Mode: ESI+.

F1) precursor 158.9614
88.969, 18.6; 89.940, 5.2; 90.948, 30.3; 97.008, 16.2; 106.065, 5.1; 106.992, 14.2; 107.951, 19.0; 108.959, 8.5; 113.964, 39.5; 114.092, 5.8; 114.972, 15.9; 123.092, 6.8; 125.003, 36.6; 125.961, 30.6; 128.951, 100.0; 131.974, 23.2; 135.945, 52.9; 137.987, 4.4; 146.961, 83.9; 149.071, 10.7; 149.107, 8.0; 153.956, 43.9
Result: Reads as inorganic or metal-containing ion. Elutes at 1.6 min.

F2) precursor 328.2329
86.098, 6.8; 87.045, 7.8 "C4H7O2+"; 89.061, 80.6 "C4H9O2+"; 90.064, 4.4; 103.077, 4.8 "C5H11O2+"; 129.104, 4.3; 133.088, 55.6; 135.093, 4.4; 149.072, 4.1; 177.115, 20.3; 263.909, 5.9; 283.175, 100.0 "C12H27O7+ (C2H7N lost)"; 284.183, 7.8; 306.899, 4.2
Result: Tentative composition C14H34NO7+. Class: Organooxygen compounds. Elutes at 1.6 min.

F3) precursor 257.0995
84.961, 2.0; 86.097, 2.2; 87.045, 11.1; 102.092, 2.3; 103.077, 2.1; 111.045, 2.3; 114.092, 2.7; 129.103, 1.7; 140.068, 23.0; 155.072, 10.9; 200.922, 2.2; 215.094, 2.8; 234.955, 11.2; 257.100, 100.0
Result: Ion formula C10H18NaO6+; adduct and structure open. Another ion of the same compound would help confirm this. Elutes at 1.6 min.

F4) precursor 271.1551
106.066, 4.6 "C7H8N+"; 108.068, 6.1; 123.092, 100.0 "C7H11N2+"; 124.095, 9.1; 137.071, 5.9 "C7H9N2O+"; 149.071, 5.4 "C8H9N2O+"; 156.175, 5.2; 271.155, 8.0 "C15H19N4O+ (precursor)"
Result: Tentative composition C15H19N4O+. Elutes at 1.5 min.
Chance of each structure for C15H18N4O [M+H]+: 1,3-bis(5-amino-2-methylphenyl)urea, Cc1ccc(N)cc1NC(=O)Nc1cc(N)ccc1C 0.45; 1,3-bis(3-amino-4-methylphenyl)urea, Cc1ccc(NC(=O)Nc2ccc(C)c(N)c2)cc1N 0.05; 1,3-bis(3-amino-2-methylphenyl)urea, Cc1c(N)cccc1NC(=O)Nc1cccc(N)c1C 0.03; none of these 0.47

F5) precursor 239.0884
84.961, 12.4; 89.060, 100.0 "C4H9O2+"; 100.077, 5.3; 114.092, 7.5; 125.016, 31.5; 133.088, 78.6; 134.091, 5.4; 135.057, 16.1; 178.061, 63.9; 179.067, 14.5; 194.947, 28.0; 195.125, 6.6; 200.921, 5.4; 204.043, 13.4; 215.914, 10.2; 217.960, 27.1; 218.930, 6.1; 221.067, 41.7; 221.139, 22.3; 222.074, 14.0; 233.925, 7.1; 239.089, 78.1 "C10H16NaO5+ (precursor)"
Result: Tentatively Lactone G (AA-DEG), O=C1CCCCC(=O)OCCOCCO1 (C10H16O5, [M+Na]+). Another ion of the same compound would help confirm this. Elutes at 1.6 min.

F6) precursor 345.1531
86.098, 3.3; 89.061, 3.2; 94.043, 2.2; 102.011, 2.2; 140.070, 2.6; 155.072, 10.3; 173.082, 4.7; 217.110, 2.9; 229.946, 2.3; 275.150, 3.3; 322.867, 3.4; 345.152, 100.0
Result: By mass alone: 89.061 C4H9O2+, 86.098 C5H12N+. Elutes at 1.6 min.

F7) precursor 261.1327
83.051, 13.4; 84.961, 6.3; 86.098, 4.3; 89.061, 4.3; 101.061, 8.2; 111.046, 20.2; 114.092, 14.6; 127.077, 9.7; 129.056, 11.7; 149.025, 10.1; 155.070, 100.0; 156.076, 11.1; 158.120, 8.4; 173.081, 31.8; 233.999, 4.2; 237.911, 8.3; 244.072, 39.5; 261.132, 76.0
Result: Reads as magnesium adduct ion (MgC12H19N3O2+). Elutes at 1.6 min.

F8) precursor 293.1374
84.045, 19.1 "C4H6NO+"; 86.098, 3.7 "C5H12N+"; 87.046, 12.0; 114.055, 29.9; 120.081, 69.8 "C8H10N+"; 130.051, 10.7; 142.088, 3.1; 159.055, 9.7 "C9H7N2O+"; 166.086, 37.9; 186.093, 3.0 "C12H12NO+"; 232.077, 3.3; 276.102, 4.4; 277.159, 2.9; 278.105, 3.0; 293.138, 100.0 "C15H18N4NaO+ (precursor)"
Result: Likely formula C15H18N4O ([M+Na]+, ion C15H18N4NaO+). Another ion of the same compound would help confirm this. Elutes at 1.5 min.

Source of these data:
Organism: Homo sapiens
Acquired on: Q Exactive
Preparation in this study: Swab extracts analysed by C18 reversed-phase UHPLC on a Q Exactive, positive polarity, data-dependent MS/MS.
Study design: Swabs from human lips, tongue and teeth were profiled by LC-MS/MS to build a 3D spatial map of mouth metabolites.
Method: C18 RP-UHPLC, Q Exactive, positive mode
Material: mouth swab
Data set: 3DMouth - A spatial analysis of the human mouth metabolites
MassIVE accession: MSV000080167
